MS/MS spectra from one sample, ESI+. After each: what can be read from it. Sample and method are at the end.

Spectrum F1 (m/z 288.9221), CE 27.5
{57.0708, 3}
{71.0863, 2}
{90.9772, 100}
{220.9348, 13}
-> Likely inorganic or metal-containing ion. Observed at 208 s.

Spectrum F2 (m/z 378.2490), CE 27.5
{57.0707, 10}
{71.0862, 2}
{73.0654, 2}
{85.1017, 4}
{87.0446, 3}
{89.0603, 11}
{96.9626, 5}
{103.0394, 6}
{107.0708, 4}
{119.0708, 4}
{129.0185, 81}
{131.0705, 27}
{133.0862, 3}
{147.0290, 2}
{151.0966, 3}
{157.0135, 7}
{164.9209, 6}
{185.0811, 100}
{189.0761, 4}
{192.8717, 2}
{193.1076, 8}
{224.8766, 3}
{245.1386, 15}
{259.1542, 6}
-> [M+NH4]+ of C18H32O7, probably Tributyl citrate, CCCCOC(=O)CC(O)(CC(=O)OCCCC)C(=O)OCCCC. Likely class: Carboxylic acids and derivatives. Observed at 207 s.
Peaks: 245.1386: C12H21O5+ (piece *C(O)(CC(=O)OCCCC)C(=O)OCCCC) | 193.1076: C8H17O5+ | 185.0811: C9H13O4+ | 157.0135: C6H5O5+ | 131.0705: C6H11O3+ | 129.0185: C5H5O4+ | 103.0394: C4H7O3+ | 89.0603: C4H9O2+ | 57.0707: C4H9+ (piece *CCCC)
Structure candidates for C18H32O7 [M+NH4]+, most likely first: 0.71 Tributyl citrate, CCCCOC(=O)CC(O)(CC(=O)OCCCC)C(=O)OCCCC | 0.05 tris(2-methylpropyl) 2-hydroxypropane-1,2,3-tricarboxylate, CC(C)COC(=O)CC(O)(CC(=O)OCC(C)C)C(=O)OCC(C)C | 0.03 dibutyl 2-(1-butylperoxyethenyl)-2-hydroxybutanedioate, C=C(OOCCCC)C(O)(CC(=O)OCCCC)C(=O)OCCCC | 0.21 other

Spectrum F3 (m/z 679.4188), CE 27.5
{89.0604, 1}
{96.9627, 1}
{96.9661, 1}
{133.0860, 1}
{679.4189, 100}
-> Ion formula C39H60NaO8+; adduct and structure open. Another ion of the same compound would help confirm this. Observed at 199 s.

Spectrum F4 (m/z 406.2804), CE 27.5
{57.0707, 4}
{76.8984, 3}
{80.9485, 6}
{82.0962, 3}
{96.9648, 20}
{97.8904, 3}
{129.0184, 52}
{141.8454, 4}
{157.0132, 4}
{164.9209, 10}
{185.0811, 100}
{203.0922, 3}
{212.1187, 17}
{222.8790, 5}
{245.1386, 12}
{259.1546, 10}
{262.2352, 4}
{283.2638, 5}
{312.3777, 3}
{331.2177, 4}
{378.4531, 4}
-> [M+NH4]+ of C20H36O7; a weak lead is CCCCCCOC(=O)C(O)(CC(=O)OCCCC)CC(=O)OCCCC or something close to it. Likely class: Carboxylic acids and derivatives. Observed at 204 s.
Peaks: 283.2638: C18H35O2+ | 259.1546: C13H23O5+ | 245.1386: C12H21O5+ | 185.0811: C9H13O4+ | 129.0184: C5H5O4+
Structure candidates for C20H36O7 [M+NH4]+, most likely first: 0.41 CCCCCCOC(=O)C(O)(CC(=O)OCCCC)CC(=O)OCCCC | 0.07 CCCCCCOC(=O)CC(O)(CC(=O)OCCCC)C(=O)OCCCC (in silico) | 0.52 other

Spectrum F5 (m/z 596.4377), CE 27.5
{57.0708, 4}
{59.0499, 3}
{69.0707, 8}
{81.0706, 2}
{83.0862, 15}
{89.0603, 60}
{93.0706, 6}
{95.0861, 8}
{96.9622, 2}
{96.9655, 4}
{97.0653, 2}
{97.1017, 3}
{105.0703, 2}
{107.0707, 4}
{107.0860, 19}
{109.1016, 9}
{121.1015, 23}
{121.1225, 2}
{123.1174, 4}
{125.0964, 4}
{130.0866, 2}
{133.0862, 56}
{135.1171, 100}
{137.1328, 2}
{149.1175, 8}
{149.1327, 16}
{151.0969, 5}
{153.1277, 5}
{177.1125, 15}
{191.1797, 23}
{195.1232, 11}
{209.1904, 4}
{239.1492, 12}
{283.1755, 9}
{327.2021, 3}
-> Best ion formula, uncertain: C30H62NO10+. Observed at 204 s.
Peaks: 283.1755: C12H27O7+ | 239.1492: C10H23O6+ | 195.1232: C8H19O5+ | 191.1797: C14H23+ | 177.1125: C8H17O4+ | 153.1277: C10H17O+ | 151.0969: C6H15O4+ | 149.1327: C11H17+ | 149.1175: C7H17O3+ | 133.0862: C6H13O3+ | 109.1016: C8H13+ | 107.0860: C8H11+ | 95.0861: C7H11+ | 93.0706: C7H9+ | 89.0603: C4H9O2+ | 83.0862: C6H11+ | 69.0707: C5H9+

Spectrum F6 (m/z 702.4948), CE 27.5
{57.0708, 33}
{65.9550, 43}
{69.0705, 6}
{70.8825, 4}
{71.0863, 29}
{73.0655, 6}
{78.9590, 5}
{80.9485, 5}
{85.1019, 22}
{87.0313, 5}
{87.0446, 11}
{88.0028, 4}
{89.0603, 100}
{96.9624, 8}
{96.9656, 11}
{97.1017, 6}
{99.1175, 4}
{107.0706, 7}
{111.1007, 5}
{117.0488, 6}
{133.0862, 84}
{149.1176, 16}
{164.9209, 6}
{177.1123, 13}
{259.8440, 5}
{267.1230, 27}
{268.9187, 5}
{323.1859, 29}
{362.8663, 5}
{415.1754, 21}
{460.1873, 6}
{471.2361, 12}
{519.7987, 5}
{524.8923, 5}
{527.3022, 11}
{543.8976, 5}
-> Fragments with one fitting formula: 149.1176 C7H17O3+, 133.0862 C6H13O3+, 107.0706 C4H11O3+, 97.1017 C7H13+, 89.0603 C4H9O2+, 87.0446 C4H7O2+, 85.1019 C6H13+, 73.0655 C4H9O+, 71.0863 C5H11+, 69.0705 C5H9+. Possible markers: 133.0862 (polyethylene glycol unit), 89.0603 (polyethylene glycol unit). Formula: undetermined. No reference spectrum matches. Observed at 201 s.

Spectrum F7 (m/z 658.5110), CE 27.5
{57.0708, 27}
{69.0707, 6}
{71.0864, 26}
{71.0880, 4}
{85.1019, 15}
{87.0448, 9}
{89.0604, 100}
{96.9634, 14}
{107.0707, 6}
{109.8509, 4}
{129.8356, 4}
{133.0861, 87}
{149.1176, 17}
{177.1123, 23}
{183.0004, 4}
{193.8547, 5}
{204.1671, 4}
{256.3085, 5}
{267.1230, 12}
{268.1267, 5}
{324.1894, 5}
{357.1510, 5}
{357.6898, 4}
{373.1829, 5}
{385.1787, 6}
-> [M+NH4]+ of C33H68O11; a weak lead is C13-Alcohol-10-ethoxylate, CCCCCCCCCCCCCOCCOCCOCCOCCOCCOCCOCCOCCOCCOCCO or something close to it. Likely class: Organooxygen compounds. Observed at 198 s.
Peaks: 267.1230: C14H19O5+ | 177.1123: C8H17O4+ | 149.1176: C7H17O3+ | 133.0861: C6H13O3+ | 107.0707: C4H11O3+ | 89.0604: C4H9O2+ | 87.0448: C4H7O2+ | 85.1019: C6H13+ | 71.0864: C5H11+ | 69.0707: C5H9+ | 57.0708: C4H9+
Structure candidates for C33H68O11 [M+NH4]+, most likely first: 0.38 C13-Alcohol-10-ethoxylate, CCCCCCCCCCCCCOCCOCCOCCOCCOCCOCCOCCOCCOCCOCCO | 0.04 CC(C)CCCCCCCCCCOCCOCCOCCOCCOCCOCCOCCOCCOCCOCCO | 0.58 other

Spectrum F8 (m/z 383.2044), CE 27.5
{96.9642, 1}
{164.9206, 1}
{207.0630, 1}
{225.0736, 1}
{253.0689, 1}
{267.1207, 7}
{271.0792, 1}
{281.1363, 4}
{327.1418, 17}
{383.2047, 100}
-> [M+Na]+ of C18H32O7, probably Tributyl citrate, CCCCOC(=O)CC(O)(CC(=O)OCCCC)C(=O)OCCCC. Observed at 204 s.
Peaks: 383.2047: precursor | 327.1418: C14H24NaO7+ (C4H8 lost) | 281.1363: C13H22NaO5+ | 271.0792: C10H16NaO7+ | 267.1207: C12H20NaO5+ | 253.0689: C10H14NaO6+
Structure candidates for C18H32O7 [M+Na]+, most likely first: 0.89 Tributyl citrate, CCCCOC(=O)CC(O)(CC(=O)OCCCC)C(=O)OCCCC | 0.06 tris(2-methylpropyl) 2-hydroxypropane-1,2,3-tricarboxylate, CC(C)COC(=O)CC(O)(CC(=O)OCC(C)C)C(=O)OCC(C)C | 0.05 other

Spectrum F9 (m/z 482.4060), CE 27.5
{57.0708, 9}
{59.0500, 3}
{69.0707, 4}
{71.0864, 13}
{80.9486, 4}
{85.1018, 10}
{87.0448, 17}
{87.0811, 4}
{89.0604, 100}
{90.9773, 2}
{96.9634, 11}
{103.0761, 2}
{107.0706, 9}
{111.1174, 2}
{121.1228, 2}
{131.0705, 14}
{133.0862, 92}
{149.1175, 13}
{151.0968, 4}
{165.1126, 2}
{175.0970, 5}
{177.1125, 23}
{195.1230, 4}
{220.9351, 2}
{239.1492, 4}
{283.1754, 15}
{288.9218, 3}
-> C25H56NO7+; most likely C25H52O7 as [M+NH4]+. No structure assigned. Observed at 199 s.
Peaks: 283.1754: C12H27O7+ | 239.1492: C10H23O6+ | 195.1230: C8H19O5+ | 175.0970: C8H15O4+ | 149.1175: C7H17O3+ | 131.0705: C6H11O3+ | 107.0706: C4H11O3+ | 87.0448: C4H7O2+ | 85.1018: C6H13+ | 71.0864: C5H11+ | 57.0708: C4H9+
Structure candidates for C25H52O7 [M+NH4]+, most likely first: 0.23 CCCCCCCCCCCCCOCCOCCOCCOCCOCCOCCO | 0.06 CCCCCCCCCCCC(C)OCCOCCOCCOCCOCCOCCO (in silico) | 0.71 other

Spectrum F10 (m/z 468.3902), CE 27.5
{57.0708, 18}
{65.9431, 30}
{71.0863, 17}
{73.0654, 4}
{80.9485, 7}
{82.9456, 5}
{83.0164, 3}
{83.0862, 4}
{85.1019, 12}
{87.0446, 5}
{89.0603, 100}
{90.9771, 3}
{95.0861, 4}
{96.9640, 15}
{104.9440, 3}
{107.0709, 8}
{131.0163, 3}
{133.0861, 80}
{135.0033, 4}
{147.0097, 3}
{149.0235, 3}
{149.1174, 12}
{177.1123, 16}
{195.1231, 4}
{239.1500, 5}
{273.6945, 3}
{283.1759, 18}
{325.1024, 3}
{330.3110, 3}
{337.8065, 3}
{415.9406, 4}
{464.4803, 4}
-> C24H54NO7+; most likely C24H50O7 as [M+NH4]+. No structure assigned. Likely class: Organooxygen compounds. Observed at 206 s.
Peaks: 283.1759: C12H27O7+ | 239.1500: C10H23O6+ | 195.1231: C8H19O5+ | 149.1174: C7H17O3+ | 107.0709: C4H11O3+ | 87.0446: C4H7O2+ | 85.1019: C6H13+ | 83.0862: C6H11+ | 71.0863: C5H11+ | 57.0708: C4H9+
Structure candidates for C24H50O7 [M+NH4]+, most likely first: 0.38 Hexaethylene glycol monododecyl ether, CCCCCCCCCCCCOCCOCCOCCOCCOCCOCCO | 0.05 CCCCCCCCCCC(C)OCCOCCOCCOCCOCCOCCO (in silico) | 0.57 other

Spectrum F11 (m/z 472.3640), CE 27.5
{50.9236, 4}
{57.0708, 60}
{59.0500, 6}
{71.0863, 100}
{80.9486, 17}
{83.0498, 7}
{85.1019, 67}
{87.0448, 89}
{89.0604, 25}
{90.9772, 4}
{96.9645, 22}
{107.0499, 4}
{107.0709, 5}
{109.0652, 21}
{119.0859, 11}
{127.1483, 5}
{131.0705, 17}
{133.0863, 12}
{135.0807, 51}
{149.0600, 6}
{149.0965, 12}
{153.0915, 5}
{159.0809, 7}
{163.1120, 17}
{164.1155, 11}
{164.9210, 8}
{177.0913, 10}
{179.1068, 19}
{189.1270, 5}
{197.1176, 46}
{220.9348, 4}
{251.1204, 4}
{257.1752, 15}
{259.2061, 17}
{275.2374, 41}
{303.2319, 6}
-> Best ion formula, uncertain: C26H50NO6+. The call may need more than this one scan. Observed at 202 s.
Peaks: 259.2061: C18H27O+ | 257.1752: C14H25O4+ | 197.1176: C11H17O3+ | 179.1068: C11H15O2+ | 177.0913: C11H13O2+ | 163.1120: C11H15O+ | 159.0809: C11H11O+ | 153.0915: C9H13O2+ | 149.0965: C10H13O+ | 149.0600: C9H9O2+ | 135.0807: C9H11O+ | 131.0705: C6H11O3+ | 127.1483: C9H19+ | 119.0859: C9H11+ | 109.0652: C7H9O+ | 107.0709: C4H11O3+ | 107.0499: C7H7O+ | 87.0448: C4H7O2+ | 85.1019: C6H13+ | 83.0498: C5H7O+ | 71.0863: C5H11+ | 59.0500: C3H7O+ | 57.0708: C4H9+

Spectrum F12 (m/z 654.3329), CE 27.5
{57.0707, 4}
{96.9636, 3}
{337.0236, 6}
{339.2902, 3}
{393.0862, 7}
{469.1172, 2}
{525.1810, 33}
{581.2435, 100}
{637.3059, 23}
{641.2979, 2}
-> Best ion formula, uncertain: C33H54NO8P2+. Observed at 205 s.
Peaks: 581.2435: C29H43O8P2+ (C4H11N lost) | 525.1810: C25H35O8P2+
Structure candidates for C33H50O8P2 [M+NH4]+, most likely first: 0.29 CC(C)(C)c1ccc(OP2(=O)OCC3(CO2)COP(=O)(Oc2ccc(C(C)(C)C)cc2C(C)(C)C)OC3)c(C(C)(C)C)c1 | 0.71 other

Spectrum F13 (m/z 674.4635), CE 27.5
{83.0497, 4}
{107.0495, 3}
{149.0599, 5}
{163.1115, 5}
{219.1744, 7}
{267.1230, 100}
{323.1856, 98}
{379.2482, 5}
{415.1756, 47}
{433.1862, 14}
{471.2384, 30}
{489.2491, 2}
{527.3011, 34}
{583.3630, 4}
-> [M+NH4]+ of C39H60O8, probably CC(C)(C)c1cc(CCC(=O)OCC(CO)(CO)COC(=O)CCc2cc(C(C)(C)C)c(O)c(C(C)(C)C)c2)cc(C(C)(C)C)c1O. Observed at 207 s.
Peaks: 433.1862: C23H29O8+ | 323.1856: C18H27O5+ | 267.1230: C14H19O5+ | 219.1744: C15H23O+ (piece *Cc1cc(C(C)(C)C)c(O)c(C(C)(C)C)c1) | 163.1115: C11H15O+ | 149.0599: C9H9O2+
Structure candidates for C39H60O8 [M+NH4]+, most likely first: 0.77 CC(C)(C)c1cc(CCC(=O)OCC(CO)(CO)COC(=O)CCc2cc(C(C)(C)C)c(O)c(C(C)(C)C)c2)cc(C(C)(C)C)c1O | 0.23 other

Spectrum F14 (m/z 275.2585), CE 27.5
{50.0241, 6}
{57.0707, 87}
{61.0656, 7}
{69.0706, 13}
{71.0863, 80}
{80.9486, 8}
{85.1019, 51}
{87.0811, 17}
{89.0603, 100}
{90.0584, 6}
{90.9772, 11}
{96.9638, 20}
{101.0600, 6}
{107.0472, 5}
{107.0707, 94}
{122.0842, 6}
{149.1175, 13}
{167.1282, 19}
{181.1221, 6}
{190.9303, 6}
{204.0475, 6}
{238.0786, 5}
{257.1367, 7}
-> [M+H]+ of C16H34O3; a weak lead is 2-(2-dodecoxyethoxy)ethanol, CCCCCCCCCCCCOCCOCCO or something close to it. Likely class: Organooxygen compounds. Observed at 200 s.
Peaks: 149.1175: C7H17O3+ | 107.0707: C4H11O3+ | 101.0600: C5H9O2+ | 87.0811: C5H11O+ | 85.1019: C6H13+ | 71.0863: C5H11+ | 69.0706: C5H9+ | 61.0656: C3H9O+ | 57.0707: C4H9+
Structure candidates for C16H34O3 [M+H]+, most likely first: 0.59 2-(2-dodecoxyethoxy)ethanol, CCCCCCCCCCCCOCCOCCO | 0.41 other

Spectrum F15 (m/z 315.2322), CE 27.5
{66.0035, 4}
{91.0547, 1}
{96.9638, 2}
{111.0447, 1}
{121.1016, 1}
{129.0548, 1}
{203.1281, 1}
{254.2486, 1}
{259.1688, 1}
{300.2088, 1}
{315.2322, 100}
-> Ion formula C21H31O2+; adduct and structure open. This scan alone may not settle the call. Observed at 205 s.

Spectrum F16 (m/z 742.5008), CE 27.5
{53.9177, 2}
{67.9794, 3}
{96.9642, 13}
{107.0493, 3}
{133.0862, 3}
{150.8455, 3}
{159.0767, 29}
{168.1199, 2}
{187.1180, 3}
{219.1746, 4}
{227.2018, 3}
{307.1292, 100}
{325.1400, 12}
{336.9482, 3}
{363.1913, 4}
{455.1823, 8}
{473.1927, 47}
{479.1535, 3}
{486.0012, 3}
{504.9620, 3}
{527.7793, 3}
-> Fragments with one fitting formula: 159.0767 C6H11N2O3+. Ranked ion formulas (unconfirmed): C42H68N3O8+ (score 0.20, explains 62%). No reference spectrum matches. Observed at 199 s.

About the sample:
Sample origin: Homo sapiens
Acquired on: Thermo Q Exactive Orbitrap
Preparation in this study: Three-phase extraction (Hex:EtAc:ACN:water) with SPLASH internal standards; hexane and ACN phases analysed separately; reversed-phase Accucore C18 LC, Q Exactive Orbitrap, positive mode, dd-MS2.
Sample: extract: hexane phase (neutral lipids); clinical group: healthy; material: adipose tissue; sample source: Abdominal WAT; extraction phase: HEX
Dataset: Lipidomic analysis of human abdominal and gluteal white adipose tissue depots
